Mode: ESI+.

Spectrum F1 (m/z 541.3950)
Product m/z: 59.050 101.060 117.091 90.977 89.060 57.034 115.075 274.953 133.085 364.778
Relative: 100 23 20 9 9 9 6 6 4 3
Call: [M+H]+ of C27H56O10; best candidate, uncertain: PPG (9), CC(O)COC(C)COC(C)COC(C)COC(C)COC(C)COC(C)COC(C)COC(C)CO. Class: Organooxygen compounds. RT 48.9 min.
Peak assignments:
  m/z 57.034 C3H5O+
  m/z 59.050 C3H7O+
  m/z 89.060 C4H9O2+
  m/z 101.060 C5H9O2+
  m/z 115.075 C6H11O2+
  m/z 117.091 C6H13O2+
  m/z 133.085 C6H13O3+
Ranked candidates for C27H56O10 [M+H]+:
  PPG (9), CC(O)COC(C)COC(C)COC(C)COC(C)COC(C)COC(C)COC(C)COC(C)CO, p=0.63
  none of these, p=0.37

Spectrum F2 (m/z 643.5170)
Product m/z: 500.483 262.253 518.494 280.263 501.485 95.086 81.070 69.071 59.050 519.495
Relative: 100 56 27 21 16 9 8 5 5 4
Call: Tentatively CCCCCCCCCC=CCCC=CC(O)C(COP(=O)(O)CCN)NC(=O)CCCCCCCCCCCCCCC or a related isomer (C36H71N2O5P, [M+H]+). RT 48.9 min.
Peak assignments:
  m/z 59.050 C3H7O+
  m/z 69.071 C5H9+
  m/z 81.070 C6H9+
  m/z 95.086 C7H11+
  m/z 500.483 C34H62NO+
  m/z 518.494 C34H64NO2+
Ranked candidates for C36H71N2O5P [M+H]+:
  CCCCCCCCCC=CCCC=CC(O)C(COP(=O)(O)CCN)NC(=O)CCCCCCCCCCCCCCC, p=0.38
  none of these, p=0.62

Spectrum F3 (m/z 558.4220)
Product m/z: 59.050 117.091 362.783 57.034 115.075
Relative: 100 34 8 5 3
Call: [M+NH4]+ of C27H56O10; best candidate, uncertain: PPG (9), CC(O)COC(C)COC(C)COC(C)COC(C)COC(C)COC(C)COC(C)COC(C)CO. Class: Organooxygen compounds. RT 48.9 min.
Peak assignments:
  m/z 57.034 C3H5O+
  m/z 59.050 C3H7O+
  m/z 117.091 C6H13O2+
Ranked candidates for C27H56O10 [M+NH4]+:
  PPG (9), CC(O)COC(C)COC(C)COC(C)COC(C)COC(C)COC(C)COC(C)COC(C)CO, p=0.58
  none of these, p=0.42

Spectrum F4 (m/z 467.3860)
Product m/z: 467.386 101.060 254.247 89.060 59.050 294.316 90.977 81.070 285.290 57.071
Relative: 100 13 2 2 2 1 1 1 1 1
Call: Ion formula probably C30H52NaO2+. This ion alone may not settle the call. RT 48.9 min.
Peak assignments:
  m/z 57.071 C4H9+
  m/z 59.050 C3H7O+
  m/z 81.070 C6H9+
  m/z 101.060 C5H9O2+
  m/z 467.386 C30H52NaO2+ precursor

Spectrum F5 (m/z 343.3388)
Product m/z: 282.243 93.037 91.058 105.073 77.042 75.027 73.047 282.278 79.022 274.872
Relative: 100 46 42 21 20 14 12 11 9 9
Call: No annotation. RT 49.0 min.

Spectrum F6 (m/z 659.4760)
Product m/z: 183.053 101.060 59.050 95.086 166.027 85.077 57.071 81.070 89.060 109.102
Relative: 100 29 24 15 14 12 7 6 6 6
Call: Tentatively the lipid PE-Cer 33:3;O3 (C35H67N2O7P, [M+H]+). A better scan would help confirm this. RT 49.0 min.
Peak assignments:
  m/z 57.071 C4H9+
  m/z 59.050 C3H7O+
  m/z 81.070 C6H9+
  m/z 85.077 C4H9N2+
  m/z 95.086 C7H11+
  m/z 101.060 C5H9O2+
  m/z 109.102 C8H13+
  m/z 166.027 C4H9NO4P+
  m/z 183.053 C4H12N2O4P+

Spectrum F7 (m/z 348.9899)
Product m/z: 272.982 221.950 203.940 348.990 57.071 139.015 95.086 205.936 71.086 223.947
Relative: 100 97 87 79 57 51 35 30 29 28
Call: The ion is C9H18Cl3NaO4P+. RT 49.0 min.

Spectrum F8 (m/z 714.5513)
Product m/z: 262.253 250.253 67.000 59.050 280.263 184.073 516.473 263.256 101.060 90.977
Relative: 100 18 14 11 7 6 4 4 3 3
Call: The ion is C40H76NO9+. RT 49.0 min.

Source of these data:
Organism: Vulcanidas insolatus
Acquired on: Q Exactive
Study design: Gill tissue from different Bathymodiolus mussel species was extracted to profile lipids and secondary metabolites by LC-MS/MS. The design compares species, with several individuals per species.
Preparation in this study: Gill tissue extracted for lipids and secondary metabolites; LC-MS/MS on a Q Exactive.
Material: gill tissue
Dataset: Bathymodiolus comp
Accession: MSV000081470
